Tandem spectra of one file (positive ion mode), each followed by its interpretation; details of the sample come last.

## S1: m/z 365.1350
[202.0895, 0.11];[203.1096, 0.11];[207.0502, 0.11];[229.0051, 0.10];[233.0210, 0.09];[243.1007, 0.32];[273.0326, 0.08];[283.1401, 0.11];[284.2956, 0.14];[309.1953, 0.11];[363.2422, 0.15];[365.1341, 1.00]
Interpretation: Tentative composition C20H22NaO5+. RT = 6.8 min

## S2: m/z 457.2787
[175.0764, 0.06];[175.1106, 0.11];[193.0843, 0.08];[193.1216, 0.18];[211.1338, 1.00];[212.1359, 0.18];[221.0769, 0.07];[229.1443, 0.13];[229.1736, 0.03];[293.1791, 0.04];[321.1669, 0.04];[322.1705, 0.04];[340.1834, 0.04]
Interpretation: Ion formula C24H41O8+; adduct and structure open. A better scan would help confirm this. RT = 6.8 min

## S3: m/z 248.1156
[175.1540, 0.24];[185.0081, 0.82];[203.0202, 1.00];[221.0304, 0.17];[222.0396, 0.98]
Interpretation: Tentative composition C10H19ClN3O2+. Some main peaks are unassigned, so the spectrum may be mixed. RT = 6.8 min

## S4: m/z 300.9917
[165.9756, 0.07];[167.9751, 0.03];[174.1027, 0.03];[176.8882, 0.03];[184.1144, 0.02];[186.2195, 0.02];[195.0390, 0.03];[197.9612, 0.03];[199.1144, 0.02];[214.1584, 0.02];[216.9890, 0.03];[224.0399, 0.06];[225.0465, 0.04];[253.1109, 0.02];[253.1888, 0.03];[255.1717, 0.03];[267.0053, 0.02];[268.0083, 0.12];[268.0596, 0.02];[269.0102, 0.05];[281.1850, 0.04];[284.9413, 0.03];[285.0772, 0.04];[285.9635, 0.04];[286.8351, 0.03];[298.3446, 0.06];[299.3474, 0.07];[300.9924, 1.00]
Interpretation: Ion formula C14H9N2S3+; adduct and structure open. A better scan would help confirm this. RT = 6.9 min

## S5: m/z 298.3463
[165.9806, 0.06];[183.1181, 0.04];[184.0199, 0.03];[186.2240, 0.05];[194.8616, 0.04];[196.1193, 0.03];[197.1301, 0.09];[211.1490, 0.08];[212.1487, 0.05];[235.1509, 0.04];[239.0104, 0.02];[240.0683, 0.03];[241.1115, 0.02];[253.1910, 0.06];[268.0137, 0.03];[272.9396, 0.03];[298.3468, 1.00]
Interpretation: Tentative composition C20H44N+. RT = 6.9 min

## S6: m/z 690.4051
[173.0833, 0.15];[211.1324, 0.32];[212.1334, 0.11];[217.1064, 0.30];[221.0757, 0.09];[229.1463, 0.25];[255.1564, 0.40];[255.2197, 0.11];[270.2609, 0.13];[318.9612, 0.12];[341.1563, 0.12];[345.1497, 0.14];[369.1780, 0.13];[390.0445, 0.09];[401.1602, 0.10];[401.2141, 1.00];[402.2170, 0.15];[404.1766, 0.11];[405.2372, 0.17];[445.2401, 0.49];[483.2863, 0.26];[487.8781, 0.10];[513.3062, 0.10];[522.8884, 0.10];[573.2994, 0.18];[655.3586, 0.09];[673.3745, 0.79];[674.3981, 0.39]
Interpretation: Ion formula C34H60NO13+; adduct and structure open. A better scan would help confirm this. RT = 7.2 min

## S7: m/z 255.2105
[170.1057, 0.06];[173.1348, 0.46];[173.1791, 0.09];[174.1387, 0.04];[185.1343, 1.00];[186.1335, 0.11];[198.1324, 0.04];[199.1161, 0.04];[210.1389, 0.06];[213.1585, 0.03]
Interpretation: Tentative composition C19H27+. Possibly formed in the source. RT = 7.2 min

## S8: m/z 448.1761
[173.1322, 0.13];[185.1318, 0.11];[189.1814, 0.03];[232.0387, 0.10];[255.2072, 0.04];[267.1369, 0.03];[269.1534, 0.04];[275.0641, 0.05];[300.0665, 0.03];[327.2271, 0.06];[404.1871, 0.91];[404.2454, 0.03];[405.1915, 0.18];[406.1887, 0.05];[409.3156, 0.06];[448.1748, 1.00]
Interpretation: Precursor loses CO2 to 404.1871. RT = 7.2 min

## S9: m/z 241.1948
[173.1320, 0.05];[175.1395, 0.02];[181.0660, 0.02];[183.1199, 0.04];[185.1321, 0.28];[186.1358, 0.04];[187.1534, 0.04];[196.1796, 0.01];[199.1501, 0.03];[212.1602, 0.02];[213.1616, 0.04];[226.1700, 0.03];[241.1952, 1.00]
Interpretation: Tentative composition C18H25+. A better scan would help confirm this. (p = 0.72). RT = 7.2 min.
Annotated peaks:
- 173.1320 = C13H17+ (loss of C5H8)
- 185.1321 = C14H17+ (loss of C4H8)
- 241.1952 = precursor

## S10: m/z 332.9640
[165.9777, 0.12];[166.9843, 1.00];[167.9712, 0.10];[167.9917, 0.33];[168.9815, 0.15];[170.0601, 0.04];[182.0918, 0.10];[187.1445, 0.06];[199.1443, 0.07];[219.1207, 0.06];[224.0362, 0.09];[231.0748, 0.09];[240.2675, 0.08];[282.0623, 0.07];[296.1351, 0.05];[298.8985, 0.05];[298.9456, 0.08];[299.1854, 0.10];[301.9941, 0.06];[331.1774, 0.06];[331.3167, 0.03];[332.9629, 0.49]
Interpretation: Likely inorganic or metal-containing ion. A better scan would help confirm this. (p = 0.71). RT = 7.3 min

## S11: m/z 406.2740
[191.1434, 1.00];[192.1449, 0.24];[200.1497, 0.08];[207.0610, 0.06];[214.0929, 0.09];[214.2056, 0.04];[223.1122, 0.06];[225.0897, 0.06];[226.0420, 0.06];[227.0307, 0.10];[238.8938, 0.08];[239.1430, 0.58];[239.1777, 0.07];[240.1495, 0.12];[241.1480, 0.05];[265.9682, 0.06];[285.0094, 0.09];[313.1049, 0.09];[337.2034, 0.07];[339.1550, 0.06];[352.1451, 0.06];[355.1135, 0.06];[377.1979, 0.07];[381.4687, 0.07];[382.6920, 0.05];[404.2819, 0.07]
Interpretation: Tentative composition C27H36NO2+. A better scan would help confirm this. (p = 0.71). RT = 7.4 min.
Annotated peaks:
- 191.1434 = C13H19O+
- 223.1122 = C16H15O+
- 225.0897 = C15H13O2+
- 239.1430 = C17H19O+
- 240.1495 = C17H20O+•

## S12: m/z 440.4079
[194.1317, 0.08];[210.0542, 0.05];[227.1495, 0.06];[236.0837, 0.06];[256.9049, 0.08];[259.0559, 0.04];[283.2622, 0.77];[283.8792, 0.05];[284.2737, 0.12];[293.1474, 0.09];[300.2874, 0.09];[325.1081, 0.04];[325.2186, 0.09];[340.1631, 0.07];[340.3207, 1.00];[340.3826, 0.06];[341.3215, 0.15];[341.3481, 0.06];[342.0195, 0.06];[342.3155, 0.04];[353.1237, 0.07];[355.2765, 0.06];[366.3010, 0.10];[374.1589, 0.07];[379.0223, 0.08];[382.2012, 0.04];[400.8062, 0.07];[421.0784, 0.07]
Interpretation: Tentative composition C27H54NO3+. A better scan would help confirm this. (p = 0.88). RT = 7.4 min.
Annotated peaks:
- 283.2622 = C18H35O2+
- 340.3207 = C21H42NO2+
- 342.3155 = C24H40N+ (loss of C3H14O3)

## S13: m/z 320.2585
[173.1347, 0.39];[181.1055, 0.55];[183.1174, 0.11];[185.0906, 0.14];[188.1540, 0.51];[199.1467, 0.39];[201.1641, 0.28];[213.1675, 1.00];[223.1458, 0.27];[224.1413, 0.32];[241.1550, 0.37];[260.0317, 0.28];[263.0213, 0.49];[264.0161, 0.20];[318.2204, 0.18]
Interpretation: Tentative composition C20H34NO2+. Some main peaks are unassigned, so the spectrum may be mixed. RT = 7.5 min

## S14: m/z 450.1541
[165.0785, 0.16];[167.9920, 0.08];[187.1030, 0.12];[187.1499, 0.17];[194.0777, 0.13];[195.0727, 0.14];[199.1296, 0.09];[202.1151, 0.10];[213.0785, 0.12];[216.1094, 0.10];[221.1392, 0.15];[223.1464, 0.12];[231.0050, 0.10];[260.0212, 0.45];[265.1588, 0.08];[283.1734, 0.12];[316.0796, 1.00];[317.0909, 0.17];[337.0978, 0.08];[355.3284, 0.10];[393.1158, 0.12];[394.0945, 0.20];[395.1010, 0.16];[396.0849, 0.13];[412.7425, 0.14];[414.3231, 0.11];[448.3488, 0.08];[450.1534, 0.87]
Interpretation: Tentative composition C26H28NO2S2+. A better scan would help confirm this. (p = 0.69). RT = 7.6 min.
Annotated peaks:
- 165.0785 = C9H11NO2+•
- 213.0785 = C13H11NO2+•
- 265.1588 = C19H21O+
- 316.0796 = C20H14NOS+
- 317.0909 = C17H19NOS2+•
- 394.0945 = C22H20NO2S2+ (loss of C4H8)
- 395.1010 = C22H21NO2S2+•
- 450.1534 = precursor

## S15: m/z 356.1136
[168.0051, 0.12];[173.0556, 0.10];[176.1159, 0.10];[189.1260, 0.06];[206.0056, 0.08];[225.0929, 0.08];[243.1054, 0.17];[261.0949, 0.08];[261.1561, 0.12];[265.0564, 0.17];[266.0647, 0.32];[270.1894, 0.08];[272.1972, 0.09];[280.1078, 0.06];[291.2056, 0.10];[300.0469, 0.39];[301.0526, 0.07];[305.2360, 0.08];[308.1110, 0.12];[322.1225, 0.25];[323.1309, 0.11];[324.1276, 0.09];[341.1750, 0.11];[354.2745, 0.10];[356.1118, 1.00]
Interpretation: Tentative composition C20H22NOS2+. A better scan would help confirm this. RT = 7.8 min

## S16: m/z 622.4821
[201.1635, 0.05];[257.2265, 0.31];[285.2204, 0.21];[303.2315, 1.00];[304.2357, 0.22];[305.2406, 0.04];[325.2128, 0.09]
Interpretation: Ion formula C40H64NO4+; adduct and structure open. A better scan would help confirm this. (p = 0.92). RT = 7.8 min.
Annotated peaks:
- 201.1635 = C15H21+
- 257.2265 = C19H29+
- 285.2204 = C20H29O+
- 303.2315 = C20H31O2+

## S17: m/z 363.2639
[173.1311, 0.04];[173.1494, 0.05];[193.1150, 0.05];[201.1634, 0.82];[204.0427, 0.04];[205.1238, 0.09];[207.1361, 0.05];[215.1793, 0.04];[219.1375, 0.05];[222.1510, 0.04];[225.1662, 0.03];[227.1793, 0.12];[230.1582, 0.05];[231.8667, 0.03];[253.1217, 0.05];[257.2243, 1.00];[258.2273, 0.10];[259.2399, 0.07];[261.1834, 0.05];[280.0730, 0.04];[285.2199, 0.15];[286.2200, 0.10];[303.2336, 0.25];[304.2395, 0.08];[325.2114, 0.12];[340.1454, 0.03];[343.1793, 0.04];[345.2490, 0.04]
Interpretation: Tentative composition C21H35N2O3+. A better scan would help confirm this. RT = 7.8 min

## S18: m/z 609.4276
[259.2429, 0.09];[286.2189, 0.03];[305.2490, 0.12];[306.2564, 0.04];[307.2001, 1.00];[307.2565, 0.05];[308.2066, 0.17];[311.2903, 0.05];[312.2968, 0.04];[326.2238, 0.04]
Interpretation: Tentative composition C40H58NaO3+. This ion alone may not settle the call. Some main peaks are unassigned, so the spectrum may be mixed. RT = 7.8 min

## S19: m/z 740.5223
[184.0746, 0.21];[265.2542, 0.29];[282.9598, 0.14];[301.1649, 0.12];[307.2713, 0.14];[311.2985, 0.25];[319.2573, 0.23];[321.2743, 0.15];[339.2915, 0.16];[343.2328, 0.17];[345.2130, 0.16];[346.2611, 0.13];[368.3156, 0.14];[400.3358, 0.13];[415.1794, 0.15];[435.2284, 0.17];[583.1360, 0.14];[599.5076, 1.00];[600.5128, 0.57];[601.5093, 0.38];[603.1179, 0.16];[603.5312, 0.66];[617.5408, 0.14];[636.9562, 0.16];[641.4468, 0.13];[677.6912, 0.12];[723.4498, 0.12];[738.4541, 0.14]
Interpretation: Ion formula C41H75NO8P+; adduct and structure open. RT = 7.9 min

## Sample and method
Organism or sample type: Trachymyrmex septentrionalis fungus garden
Acquired on: maXis
Method: C18 reversed phase, ESI, maXis Q-TOF
Extract: dichloromethane/methanol
Material: fungus garden
Data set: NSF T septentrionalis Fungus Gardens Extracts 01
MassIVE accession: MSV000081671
